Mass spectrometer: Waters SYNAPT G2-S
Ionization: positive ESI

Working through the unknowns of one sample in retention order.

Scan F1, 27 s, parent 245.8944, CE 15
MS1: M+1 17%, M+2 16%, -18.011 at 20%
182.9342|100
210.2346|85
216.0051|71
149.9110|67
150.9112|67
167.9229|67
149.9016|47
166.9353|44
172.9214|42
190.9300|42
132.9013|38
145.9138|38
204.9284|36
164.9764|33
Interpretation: Reads as inorganic or metal-containing ion. A better scan would help confirm this.

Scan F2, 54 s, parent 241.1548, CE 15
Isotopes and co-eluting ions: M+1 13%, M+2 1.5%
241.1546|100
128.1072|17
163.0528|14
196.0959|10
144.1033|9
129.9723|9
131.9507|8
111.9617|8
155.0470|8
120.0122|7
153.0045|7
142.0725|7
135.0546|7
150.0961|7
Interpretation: The ion is C12H21N2O3+. A better scan would help confirm this.

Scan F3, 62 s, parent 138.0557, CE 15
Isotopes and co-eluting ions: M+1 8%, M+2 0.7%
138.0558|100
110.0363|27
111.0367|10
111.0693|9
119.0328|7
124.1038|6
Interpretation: Ion formula probably C7H8NO2+. A better scan would help confirm this.

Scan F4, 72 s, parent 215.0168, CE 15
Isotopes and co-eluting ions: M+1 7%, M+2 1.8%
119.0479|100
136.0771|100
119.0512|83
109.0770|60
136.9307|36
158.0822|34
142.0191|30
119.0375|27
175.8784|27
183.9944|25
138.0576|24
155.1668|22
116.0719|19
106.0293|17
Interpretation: Formula: undetermined. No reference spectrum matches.

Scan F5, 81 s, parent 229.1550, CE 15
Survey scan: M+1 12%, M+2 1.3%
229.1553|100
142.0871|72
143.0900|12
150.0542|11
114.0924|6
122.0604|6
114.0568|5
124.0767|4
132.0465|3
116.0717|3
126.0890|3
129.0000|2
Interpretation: [M]+ of C11H21N2O3; best candidate, uncertain: Tmap, CC(C(=O)N1CCCC1C(=O)[O-])[N+](C)(C)C. A better scan would help confirm this.
Fragment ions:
m/z 114.0924 C6H12NO+
m/z 122.0604 C7H8NO+
m/z 124.0767 C7H10NO+
m/z 142.0871 C7H12NO2+
m/z 229.1553 precursor
Candidates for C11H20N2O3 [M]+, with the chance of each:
Tmap, CC(C(=O)N1CCCC1C(=O)[O-])[N+](C)(C)C (63%)
other (37%)

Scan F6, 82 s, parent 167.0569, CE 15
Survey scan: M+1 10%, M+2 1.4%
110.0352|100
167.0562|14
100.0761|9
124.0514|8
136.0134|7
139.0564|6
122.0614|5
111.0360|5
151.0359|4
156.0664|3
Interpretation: [M+H]+ of C6H6N4O2; best candidate, uncertain: 1-Methylxanthine, Cn1c(=O)[nH]c2nc[nH]c2c1=O.
Fragment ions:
m/z 110.0352 C4H4N3O+
m/z 124.0514 C5H6N3O+
m/z 167.0562 precursor
Candidates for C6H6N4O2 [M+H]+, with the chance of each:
1-Methylxanthine, Cn1c(=O)[nH]c2nc[nH]c2c1=O (66%)
3-imino-5-methylpyrrolo[3,4-c]pyrazole-4,6-diol, Cn1c(O)c2c(c1O)C(=N)N=N2 (6%)
other (28%)

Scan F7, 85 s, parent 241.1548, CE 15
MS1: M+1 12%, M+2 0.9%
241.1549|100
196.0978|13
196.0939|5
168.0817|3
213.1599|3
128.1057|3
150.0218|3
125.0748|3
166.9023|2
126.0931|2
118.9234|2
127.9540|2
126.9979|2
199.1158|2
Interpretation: Ion formula probably C12H21N2O3+. A better scan would help confirm this.

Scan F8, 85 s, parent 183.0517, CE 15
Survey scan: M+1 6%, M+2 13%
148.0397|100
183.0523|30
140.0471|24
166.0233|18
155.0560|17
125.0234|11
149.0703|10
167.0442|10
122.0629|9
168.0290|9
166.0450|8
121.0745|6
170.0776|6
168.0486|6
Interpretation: The ion is C6H7N4O3+. A better scan would help confirm this. Some main peaks are unassigned, so the spectrum may be mixed.

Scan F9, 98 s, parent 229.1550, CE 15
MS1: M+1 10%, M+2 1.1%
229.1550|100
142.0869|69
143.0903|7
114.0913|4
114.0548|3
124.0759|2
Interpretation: [M]+ of C11H21N2O3; best candidate, uncertain: Tmap, CC(C(=O)N1CCCC1C(=O)[O-])[N+](C)(C)C.
Fragment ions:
m/z 114.0913 C6H12NO+
m/z 142.0869 C7H12NO2+
m/z 229.1550 precursor
Candidates, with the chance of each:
Tmap, CC(C(=O)N1CCCC1C(=O)[O-])[N+](C)(C)C as [M]+ (66%)
C[N+](C)(C)CCC(=O)N1CCCC1C(=O)O as [M]+ (in silico) (3%)
other (31%)

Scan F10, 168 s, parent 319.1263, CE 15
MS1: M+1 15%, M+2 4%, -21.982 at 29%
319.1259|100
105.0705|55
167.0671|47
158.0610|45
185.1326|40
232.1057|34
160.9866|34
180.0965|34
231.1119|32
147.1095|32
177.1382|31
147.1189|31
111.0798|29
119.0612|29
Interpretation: The ion is C14H20N2NaO5+. A better scan would help confirm this.

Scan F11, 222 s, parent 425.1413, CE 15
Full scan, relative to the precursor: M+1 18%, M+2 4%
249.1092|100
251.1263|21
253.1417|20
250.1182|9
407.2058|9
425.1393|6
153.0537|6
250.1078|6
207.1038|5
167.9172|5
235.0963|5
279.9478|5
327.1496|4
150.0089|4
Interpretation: Ion formula probably C18H26NaO10+.
Fragment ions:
m/z 249.1092 C12H18NaO4+
m/z 425.1393 precursor

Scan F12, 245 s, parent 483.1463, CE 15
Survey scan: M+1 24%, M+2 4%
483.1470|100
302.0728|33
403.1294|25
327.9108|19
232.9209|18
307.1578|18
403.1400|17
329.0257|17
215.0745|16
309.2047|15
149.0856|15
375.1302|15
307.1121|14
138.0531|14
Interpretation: Ion formula probably C20H28NaO12+. A better scan would help confirm this.

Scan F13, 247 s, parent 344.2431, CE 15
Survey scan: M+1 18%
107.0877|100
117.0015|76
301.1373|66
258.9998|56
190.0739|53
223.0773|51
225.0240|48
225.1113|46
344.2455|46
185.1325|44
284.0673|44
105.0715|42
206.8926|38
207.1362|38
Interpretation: Formula: undetermined. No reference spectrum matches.

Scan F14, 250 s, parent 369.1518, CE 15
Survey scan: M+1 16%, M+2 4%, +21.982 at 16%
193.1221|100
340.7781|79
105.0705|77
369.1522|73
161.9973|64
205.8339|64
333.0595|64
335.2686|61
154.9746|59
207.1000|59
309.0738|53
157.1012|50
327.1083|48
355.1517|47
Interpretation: Ion formula probably C16H26NaO8+. A better scan would help confirm this. Some main peaks are unassigned, so the spectrum may be mixed.

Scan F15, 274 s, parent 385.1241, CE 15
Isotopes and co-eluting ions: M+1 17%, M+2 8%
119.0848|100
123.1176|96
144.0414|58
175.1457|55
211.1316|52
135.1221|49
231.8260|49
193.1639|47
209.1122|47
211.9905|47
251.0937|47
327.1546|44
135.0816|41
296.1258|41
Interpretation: Low-mass fragments fit 135.0816 C9H11O+, 123.1176 C9H15+. Formula candidates: C16H21N2O9+ 0.38. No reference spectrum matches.
